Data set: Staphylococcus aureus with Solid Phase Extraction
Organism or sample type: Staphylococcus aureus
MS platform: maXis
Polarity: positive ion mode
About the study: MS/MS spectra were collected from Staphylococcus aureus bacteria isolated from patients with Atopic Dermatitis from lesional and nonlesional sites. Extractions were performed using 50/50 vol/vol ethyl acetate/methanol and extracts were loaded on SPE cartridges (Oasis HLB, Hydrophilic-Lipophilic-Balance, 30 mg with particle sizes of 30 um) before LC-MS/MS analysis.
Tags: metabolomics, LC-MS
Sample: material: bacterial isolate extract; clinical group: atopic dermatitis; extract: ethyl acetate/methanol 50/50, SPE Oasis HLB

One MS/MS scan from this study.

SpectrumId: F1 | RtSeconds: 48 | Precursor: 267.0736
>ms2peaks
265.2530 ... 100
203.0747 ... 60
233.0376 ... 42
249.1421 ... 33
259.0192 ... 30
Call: Tentative composition C10H16N2NaO3S+. This ion alone may not settle the call.
